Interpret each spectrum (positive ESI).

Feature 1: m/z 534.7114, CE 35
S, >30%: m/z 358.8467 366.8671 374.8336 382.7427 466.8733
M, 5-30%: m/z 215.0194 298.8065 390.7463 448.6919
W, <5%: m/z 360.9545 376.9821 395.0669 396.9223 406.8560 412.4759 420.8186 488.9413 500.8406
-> Likely inorganic or metal-containing ion. Confidence 0.65. Observed at 10.8 min.

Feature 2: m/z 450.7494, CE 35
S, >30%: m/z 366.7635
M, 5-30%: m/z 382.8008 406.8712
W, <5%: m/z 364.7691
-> Likely inorganic or metal-containing ion. Confidence 0.65. Observed at 10.9 min.

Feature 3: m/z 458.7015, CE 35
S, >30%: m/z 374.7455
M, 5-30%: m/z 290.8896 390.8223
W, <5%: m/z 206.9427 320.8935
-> Likely inorganic or metal-containing ion. Confidence 0.65. Observed at 11.0 min.

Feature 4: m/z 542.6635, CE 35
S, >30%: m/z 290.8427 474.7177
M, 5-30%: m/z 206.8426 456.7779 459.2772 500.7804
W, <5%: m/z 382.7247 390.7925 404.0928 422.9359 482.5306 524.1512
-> Likely inorganic or metal-containing ion. Confidence 0.65. Observed at 11.0 min.

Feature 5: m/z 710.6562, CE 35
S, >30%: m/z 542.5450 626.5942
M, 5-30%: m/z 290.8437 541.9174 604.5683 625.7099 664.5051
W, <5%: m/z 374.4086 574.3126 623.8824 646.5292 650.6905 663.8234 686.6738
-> Candidate ion formulas, none certain: C44H89NO3P+, score 0.09. Observed at 11.2 min.

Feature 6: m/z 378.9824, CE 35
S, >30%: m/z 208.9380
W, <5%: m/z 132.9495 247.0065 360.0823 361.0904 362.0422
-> Likely inorganic or metal-containing ion. Confidence 0.65. Observed at 11.5 min.

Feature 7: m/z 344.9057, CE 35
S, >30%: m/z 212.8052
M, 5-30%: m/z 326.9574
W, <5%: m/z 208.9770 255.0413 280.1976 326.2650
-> Likely inorganic or metal-containing ion. Confidence 0.65. Observed at 11.5 min.

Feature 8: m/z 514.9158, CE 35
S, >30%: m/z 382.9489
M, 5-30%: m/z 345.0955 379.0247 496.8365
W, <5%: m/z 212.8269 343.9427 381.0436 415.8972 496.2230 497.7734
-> Likely inorganic or metal-containing ion. Confidence 0.65. Observed at 11.5 min.

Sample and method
Listed for the study as a whole: Petroselinum crispum, blank sample
Mass spectrometer: LTQ-FT (Thermo Fisher Scientific)
This injection: tissue: root; cultivar: Paramount; organism: Petroselinum crispum; treatment: cultivation shelf grown, 34S labeled
Data set: LC-MS analysis of parsley
Accession: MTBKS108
